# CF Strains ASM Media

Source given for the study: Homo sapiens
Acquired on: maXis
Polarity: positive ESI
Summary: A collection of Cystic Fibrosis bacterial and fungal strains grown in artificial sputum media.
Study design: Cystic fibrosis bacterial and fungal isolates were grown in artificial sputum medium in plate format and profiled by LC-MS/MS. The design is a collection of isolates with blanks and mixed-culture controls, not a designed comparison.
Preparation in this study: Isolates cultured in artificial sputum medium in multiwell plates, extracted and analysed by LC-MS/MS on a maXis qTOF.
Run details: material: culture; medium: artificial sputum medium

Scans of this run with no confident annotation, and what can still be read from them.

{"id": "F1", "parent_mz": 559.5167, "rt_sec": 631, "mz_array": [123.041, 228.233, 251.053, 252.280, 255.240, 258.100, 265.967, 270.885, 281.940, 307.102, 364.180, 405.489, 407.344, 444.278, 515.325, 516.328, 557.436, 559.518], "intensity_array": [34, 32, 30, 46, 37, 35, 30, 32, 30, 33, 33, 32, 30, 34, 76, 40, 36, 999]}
Composition C34H68N2NaO2+; not identified further. This ion alone may not settle the call.

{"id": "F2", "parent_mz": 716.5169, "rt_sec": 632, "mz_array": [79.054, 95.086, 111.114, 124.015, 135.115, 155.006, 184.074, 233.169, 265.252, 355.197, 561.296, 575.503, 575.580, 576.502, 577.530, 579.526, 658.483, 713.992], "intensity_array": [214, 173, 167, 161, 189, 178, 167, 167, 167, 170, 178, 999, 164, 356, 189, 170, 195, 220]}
Best ion formula, uncertain: C39H75NO8P+. A better scan would help confirm this.

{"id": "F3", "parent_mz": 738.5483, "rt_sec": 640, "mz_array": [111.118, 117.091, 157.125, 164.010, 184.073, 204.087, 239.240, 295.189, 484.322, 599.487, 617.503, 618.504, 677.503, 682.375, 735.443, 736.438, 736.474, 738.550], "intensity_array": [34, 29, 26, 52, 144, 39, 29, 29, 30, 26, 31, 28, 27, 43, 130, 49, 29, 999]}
By mass alone: 111.118 C8H15+.

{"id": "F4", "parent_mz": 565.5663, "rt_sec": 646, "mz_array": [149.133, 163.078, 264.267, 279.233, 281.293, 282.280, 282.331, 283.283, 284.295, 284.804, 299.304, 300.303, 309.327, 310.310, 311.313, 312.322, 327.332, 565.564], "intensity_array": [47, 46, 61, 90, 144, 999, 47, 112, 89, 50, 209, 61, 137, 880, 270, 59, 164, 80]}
Likely N-[2-(hexadecanoylamino)ethyl]octadecanamide, CCCCCCCCCCCCCCCCCC(=O)NCCNC(=O)CCCCCCCCCCCCCCC or a close isomer (C36H72N2O2, [M+H]+). Class: Fatty Acyls.
Candidates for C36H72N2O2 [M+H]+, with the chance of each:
N-[2-(hexadecanoylamino)ethyl]octadecanamide, CCCCCCCCCCCCCCCCCC(=O)NCCNC(=O)CCCCCCCCCCCCCCC: 74%
not listed: 26%
Peak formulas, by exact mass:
m/z 149.133 C11H17+
m/z 264.267 C18H34N+
m/z 279.233 C18H31O2+
m/z 281.293 C18H37N2+
m/z 282.280 C18H36NO+
m/z 284.295 C18H38NO+
m/z 299.304 C18H39N2O+
m/z 309.327 C20H41N2+
m/z 310.310 C20H40NO+
m/z 565.564 C36H73N2O2+ (precursor)

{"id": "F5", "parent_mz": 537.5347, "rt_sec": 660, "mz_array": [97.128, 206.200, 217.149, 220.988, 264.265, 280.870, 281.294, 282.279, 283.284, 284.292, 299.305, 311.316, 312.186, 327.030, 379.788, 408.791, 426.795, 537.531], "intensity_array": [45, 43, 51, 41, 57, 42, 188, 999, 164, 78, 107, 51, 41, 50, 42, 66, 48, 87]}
C34H69N2O2+; most likely C34H68N2O2 as [M+H]+. No structure assigned.
Candidates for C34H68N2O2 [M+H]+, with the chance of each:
N-[2-(hexadecanoylamino)ethyl]hexadecanamide, CCCCCCCCCCCCCCCC(=O)NCCNC(=O)CCCCCCCCCCCCCCC: 20%
not listed: 80%
Peak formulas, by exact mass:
m/z 281.294 C18H37N2+
m/z 282.279 C18H36NO+
m/z 299.305 C18H39N2O+
m/z 537.531 C34H69N2O2+ (precursor)

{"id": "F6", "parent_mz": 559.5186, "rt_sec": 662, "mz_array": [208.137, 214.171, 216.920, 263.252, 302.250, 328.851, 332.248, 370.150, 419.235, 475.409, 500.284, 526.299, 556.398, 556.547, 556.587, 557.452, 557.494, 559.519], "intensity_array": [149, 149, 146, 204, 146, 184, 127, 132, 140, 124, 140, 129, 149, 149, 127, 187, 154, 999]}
Best ion formula, uncertain: C34H68N2NaO2+. This ion alone may not settle the call.

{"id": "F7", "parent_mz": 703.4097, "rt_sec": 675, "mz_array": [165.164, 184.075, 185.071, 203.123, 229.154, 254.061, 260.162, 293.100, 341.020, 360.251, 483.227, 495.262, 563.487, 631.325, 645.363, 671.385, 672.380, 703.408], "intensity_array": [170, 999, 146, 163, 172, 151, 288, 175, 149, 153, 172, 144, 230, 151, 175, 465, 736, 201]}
Mass differences fit CH4O to 671.385. By mass alone: 165.164 C12H21+.

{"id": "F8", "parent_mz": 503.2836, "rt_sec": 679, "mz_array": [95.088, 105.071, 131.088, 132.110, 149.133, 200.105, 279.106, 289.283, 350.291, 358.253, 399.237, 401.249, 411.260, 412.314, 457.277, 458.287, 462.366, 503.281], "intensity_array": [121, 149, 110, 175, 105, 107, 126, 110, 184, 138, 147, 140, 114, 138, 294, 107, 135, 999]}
Mass differences fit CH2O2 to 457.277. By mass alone: 149.133 C11H17+.

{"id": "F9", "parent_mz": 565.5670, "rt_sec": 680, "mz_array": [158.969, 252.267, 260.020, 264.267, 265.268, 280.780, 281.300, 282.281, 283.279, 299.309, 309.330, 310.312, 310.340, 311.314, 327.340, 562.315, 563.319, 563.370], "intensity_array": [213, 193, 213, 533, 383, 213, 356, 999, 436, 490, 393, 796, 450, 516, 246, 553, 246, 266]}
Best ion formula, uncertain: C36H73N2O2+. Some main peaks are unassigned, so the spectrum may be mixed.

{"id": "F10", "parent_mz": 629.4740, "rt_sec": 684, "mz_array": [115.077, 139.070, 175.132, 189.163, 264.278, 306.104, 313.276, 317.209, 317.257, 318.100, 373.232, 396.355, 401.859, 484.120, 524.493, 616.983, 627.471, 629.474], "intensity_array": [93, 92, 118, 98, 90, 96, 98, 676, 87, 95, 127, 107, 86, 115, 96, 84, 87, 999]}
Best ion formula, uncertain: C37H66NaO6+. A better scan would help confirm this.
Peak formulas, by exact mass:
m/z 175.132 C9H19O3+
m/z 189.163 C14H21+
m/z 313.276 C19H37O3+
m/z 629.474 C37H66NaO6+ (precursor)

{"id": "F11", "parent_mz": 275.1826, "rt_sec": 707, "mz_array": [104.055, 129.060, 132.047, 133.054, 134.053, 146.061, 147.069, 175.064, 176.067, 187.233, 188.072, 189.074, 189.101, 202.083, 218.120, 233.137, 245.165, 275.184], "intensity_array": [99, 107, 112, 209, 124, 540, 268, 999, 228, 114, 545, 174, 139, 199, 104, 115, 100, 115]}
Mass differences fit C3H6 to 233.137.

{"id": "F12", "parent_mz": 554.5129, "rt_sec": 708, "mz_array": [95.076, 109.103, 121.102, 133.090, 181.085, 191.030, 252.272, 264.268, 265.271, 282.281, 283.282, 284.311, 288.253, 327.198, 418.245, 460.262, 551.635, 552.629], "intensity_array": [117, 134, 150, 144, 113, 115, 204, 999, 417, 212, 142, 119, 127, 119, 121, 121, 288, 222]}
Likely the lipid Cer 34:1;O3 (C34H67NO4, [M+H]+). Some main peaks are unassigned, so the spectrum may be mixed.

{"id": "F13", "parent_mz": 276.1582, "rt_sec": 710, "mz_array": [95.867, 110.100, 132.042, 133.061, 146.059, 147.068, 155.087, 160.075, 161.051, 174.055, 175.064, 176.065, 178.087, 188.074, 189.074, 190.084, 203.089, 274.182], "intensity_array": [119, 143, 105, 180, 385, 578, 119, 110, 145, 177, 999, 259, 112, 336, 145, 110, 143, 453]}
C16H22NO3+; most likely C16H21NO3 as [M+H]+. No structure assigned.
Peak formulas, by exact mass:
m/z 146.059 C9H8NO+
m/z 160.075 C10H10NO+
m/z 174.055 C10H8NO2+
m/z 178.087 C10H12NO2+ (loss of C6H10O)

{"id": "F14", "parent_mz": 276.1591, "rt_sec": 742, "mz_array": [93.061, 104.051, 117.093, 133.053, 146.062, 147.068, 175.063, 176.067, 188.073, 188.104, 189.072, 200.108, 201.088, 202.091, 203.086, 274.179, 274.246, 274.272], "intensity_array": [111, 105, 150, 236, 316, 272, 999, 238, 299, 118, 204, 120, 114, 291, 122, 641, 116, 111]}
C16H22NO3+; most likely C16H21NO3 as [M+H]+. No structure assigned. Some main peaks are unassigned, so the spectrum may be mixed.

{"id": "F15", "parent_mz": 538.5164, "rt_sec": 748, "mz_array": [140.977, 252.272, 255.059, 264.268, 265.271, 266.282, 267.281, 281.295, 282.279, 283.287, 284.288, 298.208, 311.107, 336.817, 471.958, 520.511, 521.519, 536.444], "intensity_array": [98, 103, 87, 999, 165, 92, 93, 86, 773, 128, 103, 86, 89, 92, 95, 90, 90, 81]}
Likely the lipid Cer 34:1;O2 (C34H67NO3, [M+H]+).
Peak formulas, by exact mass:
m/z 264.268 C18H34N+
m/z 266.282 C18H36N+
m/z 282.279 C18H36NO+
m/z 520.511 C34H66NO2+ (loss of H2O)

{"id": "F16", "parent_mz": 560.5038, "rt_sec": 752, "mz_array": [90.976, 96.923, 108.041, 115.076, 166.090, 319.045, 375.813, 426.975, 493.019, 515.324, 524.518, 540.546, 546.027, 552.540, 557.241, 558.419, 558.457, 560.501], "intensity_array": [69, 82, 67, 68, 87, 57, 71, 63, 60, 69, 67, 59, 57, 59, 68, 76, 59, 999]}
Composition C34H67NNaO3+; not identified further. This ion alone may not settle the call.

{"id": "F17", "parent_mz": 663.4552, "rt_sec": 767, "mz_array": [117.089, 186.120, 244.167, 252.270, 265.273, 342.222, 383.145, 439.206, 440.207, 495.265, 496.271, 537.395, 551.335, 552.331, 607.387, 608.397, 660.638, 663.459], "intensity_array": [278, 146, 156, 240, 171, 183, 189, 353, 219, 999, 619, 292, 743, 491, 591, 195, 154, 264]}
[M+H]+ of C42H63O4P; a weak lead is Tris(2,4-di-tert-butylphenyl)phosphate, CC(C)(C)c1ccc(OP(=O)(Oc2ccc(C(C)(C)C)cc2C(C)(C)C)Oc2ccc(C(C)(C)C)cc2C(C)(C)C)c(C(C)(C)C)c1 or something close to it.

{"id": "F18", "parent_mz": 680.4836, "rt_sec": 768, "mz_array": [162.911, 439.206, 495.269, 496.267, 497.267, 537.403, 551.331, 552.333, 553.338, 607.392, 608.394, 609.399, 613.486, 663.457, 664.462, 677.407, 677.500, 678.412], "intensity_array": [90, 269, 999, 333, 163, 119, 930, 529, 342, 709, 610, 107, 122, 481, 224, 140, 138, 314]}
[M+NH4]+ of C42H63O4P, probably Tris(2,4-di-tert-butylphenyl)phosphate, CC(C)(C)c1ccc(OP(=O)(Oc2ccc(C(C)(C)C)cc2C(C)(C)C)Oc2ccc(C(C)(C)C)cc2C(C)(C)C)c(C(C)(C)C)c1. Class: Organic phosphoric acids and derivatives.
Candidates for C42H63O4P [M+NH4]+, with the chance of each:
Tris(2,4-di-tert-butylphenyl)phosphate, CC(C)(C)c1ccc(OP(=O)(Oc2ccc(C(C)(C)C)cc2C(C)(C)C)Oc2ccc(C(C)(C)C)cc2C(C)(C)C)c(C(C)(C)C)c1: 77%
not listed: 23%
Peak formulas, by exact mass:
m/z 439.206 C26H32O4P+
m/z 495.269 C30H40O4P+
m/z 537.403 C32H58O4P+
m/z 551.331 C34H48O4P+
m/z 607.392 C38H56O4P+ (loss of C4H11N)
m/z 663.457 C42H64O4P+ (loss of NH3)

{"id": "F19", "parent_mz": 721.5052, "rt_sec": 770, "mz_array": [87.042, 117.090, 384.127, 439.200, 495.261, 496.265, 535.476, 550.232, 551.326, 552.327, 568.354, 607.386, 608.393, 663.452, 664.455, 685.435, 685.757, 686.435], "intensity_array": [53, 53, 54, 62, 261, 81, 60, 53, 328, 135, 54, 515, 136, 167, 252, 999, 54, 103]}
Best ion formula, uncertain: C44H70N2O4P+. This ion alone may not settle the call.

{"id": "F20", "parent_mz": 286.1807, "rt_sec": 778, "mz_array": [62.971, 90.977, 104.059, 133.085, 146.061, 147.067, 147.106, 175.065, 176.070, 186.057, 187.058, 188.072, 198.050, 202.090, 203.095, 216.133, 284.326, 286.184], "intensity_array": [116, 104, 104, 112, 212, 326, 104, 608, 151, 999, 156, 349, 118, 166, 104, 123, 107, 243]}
C18H24NO2+; most likely C18H23NO2 as [M+H]+. No structure assigned.
Candidates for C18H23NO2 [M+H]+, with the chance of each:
1-hydroxy-2-(non-1-en-1-yl)quinolin-4-one, CCCCCCCC=Cc1cc(=O)c2ccccc2n1O: 17%
1-hydroxy-2-[(E)-non-2-enyl]quinolin-4-one, CCCCCCC=CCc1cc(=O)c2ccccc2n1O: 3%
not listed: 80%
Peak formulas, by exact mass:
m/z 146.061 C9H8NO+
m/z 186.057 C11H8NO2+
m/z 188.072 C11H10NO2+ (loss of C7H14)
m/z 286.184 C18H24NO2+ (precursor)

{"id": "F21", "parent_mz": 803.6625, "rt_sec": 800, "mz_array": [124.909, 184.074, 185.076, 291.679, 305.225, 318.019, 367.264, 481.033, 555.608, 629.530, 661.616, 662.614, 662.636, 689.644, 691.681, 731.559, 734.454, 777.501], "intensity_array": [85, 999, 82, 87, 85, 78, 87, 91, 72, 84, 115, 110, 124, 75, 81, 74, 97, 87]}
Best ion formula, uncertain: C45H92N2O7P+.
Peak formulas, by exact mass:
m/z 184.074 C5H15NO4P+
